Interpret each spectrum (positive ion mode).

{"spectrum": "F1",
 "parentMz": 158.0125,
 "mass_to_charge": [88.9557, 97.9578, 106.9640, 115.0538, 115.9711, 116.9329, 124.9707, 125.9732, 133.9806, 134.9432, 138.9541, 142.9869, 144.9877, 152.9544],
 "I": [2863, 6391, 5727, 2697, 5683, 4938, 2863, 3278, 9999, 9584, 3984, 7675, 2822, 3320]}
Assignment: Reads as inorganic or metal-containing ion. Observed at 77 s.

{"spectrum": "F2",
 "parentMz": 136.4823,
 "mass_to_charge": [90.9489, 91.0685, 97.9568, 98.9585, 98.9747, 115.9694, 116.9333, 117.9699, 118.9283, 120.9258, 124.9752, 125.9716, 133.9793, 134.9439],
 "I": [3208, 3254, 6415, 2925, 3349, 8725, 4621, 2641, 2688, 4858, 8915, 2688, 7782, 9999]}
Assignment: Reads as inorganic or metal-containing ion. A better scan would help confirm this. Observed at 82 s.

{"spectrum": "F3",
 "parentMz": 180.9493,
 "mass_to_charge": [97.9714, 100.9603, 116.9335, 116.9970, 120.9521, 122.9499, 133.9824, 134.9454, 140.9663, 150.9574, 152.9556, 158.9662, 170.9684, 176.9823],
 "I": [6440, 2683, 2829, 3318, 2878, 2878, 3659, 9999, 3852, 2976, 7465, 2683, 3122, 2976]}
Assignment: Reads as inorganic or metal-containing ion. Observed at 65 s.

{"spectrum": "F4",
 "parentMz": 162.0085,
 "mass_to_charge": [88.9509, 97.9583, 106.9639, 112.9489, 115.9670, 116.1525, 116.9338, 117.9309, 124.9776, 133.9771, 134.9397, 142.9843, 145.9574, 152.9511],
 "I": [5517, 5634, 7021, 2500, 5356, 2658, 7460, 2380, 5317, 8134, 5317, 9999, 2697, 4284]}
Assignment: Reads as inorganic or metal-containing ion. Observed at 63 s.

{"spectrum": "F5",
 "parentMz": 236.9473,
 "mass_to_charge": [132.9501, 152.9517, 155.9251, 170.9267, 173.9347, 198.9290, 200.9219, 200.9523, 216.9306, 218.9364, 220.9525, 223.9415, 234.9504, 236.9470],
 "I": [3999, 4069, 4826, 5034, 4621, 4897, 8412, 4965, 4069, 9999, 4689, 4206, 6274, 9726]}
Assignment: Ion formula probably C8H3FNaO2S2+. Much of the strong signal is not assigned to this ion. Observed at 81 s.

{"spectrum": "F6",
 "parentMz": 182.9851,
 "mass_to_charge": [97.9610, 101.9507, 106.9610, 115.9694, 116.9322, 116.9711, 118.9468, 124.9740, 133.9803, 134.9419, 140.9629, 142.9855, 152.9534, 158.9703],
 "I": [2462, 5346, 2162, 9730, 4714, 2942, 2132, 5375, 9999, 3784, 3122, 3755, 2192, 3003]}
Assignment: Reads as inorganic or metal-containing ion. Observed at 75 s.

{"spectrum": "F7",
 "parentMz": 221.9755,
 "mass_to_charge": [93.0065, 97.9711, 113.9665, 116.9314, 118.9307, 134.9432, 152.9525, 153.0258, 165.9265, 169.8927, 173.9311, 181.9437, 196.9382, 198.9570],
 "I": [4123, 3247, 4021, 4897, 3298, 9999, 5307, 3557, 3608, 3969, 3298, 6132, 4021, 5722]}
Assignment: Reads as inorganic or metal-containing ion. Observed at 84 s.

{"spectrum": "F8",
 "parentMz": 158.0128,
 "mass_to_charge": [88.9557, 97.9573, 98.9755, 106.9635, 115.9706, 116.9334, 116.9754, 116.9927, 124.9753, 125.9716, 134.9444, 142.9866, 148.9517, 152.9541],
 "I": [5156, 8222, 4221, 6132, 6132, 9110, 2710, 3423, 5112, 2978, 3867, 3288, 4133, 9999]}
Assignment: Reads as inorganic or metal-containing ion. Observed at 68 s.

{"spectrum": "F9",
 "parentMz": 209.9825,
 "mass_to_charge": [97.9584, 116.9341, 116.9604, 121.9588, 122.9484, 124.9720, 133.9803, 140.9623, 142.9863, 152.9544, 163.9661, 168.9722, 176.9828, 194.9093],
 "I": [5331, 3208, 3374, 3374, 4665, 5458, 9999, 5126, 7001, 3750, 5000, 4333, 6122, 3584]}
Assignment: Reads as inorganic or metal-containing ion. Observed at 73 s.

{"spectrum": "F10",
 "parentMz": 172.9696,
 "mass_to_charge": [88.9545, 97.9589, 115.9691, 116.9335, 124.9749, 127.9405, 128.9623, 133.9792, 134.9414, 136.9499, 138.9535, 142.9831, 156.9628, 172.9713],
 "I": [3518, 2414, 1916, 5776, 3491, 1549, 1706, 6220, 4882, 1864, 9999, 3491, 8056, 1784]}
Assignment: Reads as inorganic or metal-containing ion. Observed at 68 s.

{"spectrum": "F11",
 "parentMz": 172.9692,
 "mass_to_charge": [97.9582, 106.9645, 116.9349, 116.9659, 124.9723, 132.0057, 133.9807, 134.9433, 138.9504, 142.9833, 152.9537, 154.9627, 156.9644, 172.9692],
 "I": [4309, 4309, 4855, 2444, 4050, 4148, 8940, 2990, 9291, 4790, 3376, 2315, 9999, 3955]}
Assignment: Reads as inorganic or metal-containing ion. Observed at 66 s.

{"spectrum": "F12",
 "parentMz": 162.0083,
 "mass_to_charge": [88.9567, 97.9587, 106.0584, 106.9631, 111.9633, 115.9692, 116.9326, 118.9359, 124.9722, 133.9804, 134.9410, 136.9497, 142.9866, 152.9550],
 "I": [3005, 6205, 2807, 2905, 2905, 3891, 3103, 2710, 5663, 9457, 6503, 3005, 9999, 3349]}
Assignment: Reads as inorganic or metal-containing ion. Observed at 64 s.

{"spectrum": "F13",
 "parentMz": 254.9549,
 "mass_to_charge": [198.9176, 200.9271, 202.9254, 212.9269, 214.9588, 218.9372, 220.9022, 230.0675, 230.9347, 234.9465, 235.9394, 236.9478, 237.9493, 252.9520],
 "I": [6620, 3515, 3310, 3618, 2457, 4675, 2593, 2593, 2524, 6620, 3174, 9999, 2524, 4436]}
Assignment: Reads as inorganic or metal-containing ion. Observed at 76 s.

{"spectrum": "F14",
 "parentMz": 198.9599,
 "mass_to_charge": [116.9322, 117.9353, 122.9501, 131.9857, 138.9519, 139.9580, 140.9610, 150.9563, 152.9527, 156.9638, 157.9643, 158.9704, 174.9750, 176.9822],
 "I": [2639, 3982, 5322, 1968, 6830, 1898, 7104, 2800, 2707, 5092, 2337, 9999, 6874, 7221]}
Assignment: Reads as inorganic or metal-containing ion. Observed at 63 s.

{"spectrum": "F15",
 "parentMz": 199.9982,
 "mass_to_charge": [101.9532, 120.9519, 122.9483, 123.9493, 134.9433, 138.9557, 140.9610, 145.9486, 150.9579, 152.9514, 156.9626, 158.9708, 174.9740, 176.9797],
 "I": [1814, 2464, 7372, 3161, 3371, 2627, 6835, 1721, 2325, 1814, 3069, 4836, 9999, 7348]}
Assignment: Reads as inorganic or metal-containing ion. Observed at 76 s.

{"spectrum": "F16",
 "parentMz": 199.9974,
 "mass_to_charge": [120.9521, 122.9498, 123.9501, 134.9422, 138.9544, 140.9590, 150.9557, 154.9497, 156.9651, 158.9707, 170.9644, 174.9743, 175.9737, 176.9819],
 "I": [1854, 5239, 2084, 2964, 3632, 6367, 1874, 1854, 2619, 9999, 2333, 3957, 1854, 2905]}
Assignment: Reads as inorganic or metal-containing ion. Observed at 67 s.

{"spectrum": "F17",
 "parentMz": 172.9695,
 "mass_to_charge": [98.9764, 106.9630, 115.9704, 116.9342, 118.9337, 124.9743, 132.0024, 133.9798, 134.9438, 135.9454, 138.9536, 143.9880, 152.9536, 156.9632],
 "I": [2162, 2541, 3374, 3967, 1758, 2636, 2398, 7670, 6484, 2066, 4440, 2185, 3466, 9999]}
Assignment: Reads as inorganic or metal-containing ion. Observed at 65 s.

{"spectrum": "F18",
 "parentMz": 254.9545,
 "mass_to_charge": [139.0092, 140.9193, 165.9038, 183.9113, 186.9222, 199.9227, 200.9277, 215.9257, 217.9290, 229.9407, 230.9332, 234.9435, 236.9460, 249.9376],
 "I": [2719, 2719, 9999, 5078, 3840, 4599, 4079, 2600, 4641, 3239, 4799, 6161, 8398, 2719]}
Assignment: Reads as inorganic or metal-containing ion. Observed at 82 s.

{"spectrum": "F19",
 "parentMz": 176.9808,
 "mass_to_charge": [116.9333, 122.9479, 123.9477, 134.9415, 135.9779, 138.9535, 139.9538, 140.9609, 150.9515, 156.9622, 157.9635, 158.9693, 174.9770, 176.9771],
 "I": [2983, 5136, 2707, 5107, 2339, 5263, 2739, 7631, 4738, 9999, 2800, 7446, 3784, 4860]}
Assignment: Reads as inorganic or metal-containing ion. Observed at 71 s.

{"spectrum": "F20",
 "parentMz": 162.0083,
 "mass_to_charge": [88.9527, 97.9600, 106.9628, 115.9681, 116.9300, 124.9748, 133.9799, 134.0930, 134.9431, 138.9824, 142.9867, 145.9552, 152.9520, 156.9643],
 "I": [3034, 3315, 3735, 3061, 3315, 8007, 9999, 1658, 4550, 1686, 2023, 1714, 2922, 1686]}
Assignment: Reads as inorganic or metal-containing ion. Observed at 65 s.

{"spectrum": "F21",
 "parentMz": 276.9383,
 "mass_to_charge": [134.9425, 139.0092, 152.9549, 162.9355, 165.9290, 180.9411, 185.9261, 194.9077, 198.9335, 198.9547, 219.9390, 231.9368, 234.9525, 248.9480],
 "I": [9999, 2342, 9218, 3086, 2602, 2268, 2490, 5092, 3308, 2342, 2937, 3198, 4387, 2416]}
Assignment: Reads as inorganic or metal-containing ion. Observed at 69 s.

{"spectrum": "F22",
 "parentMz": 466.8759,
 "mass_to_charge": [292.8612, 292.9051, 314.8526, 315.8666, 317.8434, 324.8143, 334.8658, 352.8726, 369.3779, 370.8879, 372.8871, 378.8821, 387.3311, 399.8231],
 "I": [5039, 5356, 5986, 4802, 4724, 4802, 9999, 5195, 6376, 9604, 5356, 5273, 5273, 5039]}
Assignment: Reads as inorganic or metal-containing ion. Observed at 73 s.

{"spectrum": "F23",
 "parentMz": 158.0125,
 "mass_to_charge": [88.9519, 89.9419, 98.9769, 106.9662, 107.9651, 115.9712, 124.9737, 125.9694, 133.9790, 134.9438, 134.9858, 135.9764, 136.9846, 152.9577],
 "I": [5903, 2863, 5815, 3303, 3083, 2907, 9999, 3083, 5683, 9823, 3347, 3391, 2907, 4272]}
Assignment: Reads as inorganic or metal-containing ion. Observed at 72 s.

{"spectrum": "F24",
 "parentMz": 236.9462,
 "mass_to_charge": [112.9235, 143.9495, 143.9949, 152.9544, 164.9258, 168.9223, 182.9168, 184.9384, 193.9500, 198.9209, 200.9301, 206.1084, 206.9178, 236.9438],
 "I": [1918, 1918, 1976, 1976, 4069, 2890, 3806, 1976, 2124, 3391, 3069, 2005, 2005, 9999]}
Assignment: Reads as inorganic or metal-containing ion. Observed at 74 s.

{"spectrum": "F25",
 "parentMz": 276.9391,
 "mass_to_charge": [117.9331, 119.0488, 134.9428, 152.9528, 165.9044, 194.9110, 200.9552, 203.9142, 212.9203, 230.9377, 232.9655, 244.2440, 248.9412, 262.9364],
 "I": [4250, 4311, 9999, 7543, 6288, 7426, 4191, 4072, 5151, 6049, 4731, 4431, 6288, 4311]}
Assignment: Reads as inorganic or metal-containing ion. Observed at 72 s.

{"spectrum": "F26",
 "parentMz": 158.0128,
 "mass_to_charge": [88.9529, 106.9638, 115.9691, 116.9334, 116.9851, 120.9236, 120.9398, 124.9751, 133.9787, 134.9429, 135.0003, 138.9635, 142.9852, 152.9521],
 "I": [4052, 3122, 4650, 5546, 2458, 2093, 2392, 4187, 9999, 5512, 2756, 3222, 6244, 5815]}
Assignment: Reads as inorganic or metal-containing ion. Observed at 75 s.

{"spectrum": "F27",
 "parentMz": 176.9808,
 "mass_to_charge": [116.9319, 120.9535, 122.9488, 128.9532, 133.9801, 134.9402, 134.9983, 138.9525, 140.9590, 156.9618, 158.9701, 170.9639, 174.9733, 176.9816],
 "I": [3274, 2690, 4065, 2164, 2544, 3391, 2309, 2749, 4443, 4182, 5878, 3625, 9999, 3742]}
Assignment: Reads as inorganic or metal-containing ion. Observed at 69 s.

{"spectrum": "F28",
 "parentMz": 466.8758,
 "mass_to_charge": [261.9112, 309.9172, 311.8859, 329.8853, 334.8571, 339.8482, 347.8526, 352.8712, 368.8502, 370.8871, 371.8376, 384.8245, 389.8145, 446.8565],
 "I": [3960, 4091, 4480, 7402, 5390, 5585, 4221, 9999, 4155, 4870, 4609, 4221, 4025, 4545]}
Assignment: Reads as inorganic or metal-containing ion. Observed at 82 s.

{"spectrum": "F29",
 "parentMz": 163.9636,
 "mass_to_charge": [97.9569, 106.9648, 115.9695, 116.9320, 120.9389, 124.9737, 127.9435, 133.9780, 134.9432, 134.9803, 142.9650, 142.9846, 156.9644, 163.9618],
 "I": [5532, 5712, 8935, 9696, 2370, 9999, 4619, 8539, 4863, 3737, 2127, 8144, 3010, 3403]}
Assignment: Reads as inorganic or metal-containing ion. Observed at 73 s.

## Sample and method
Species: Homo sapiens
MS platform: maXis
Preparation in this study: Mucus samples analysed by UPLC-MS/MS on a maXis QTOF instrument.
Material: sinus mucus
Dataset: CF sinusitis samples
Accession: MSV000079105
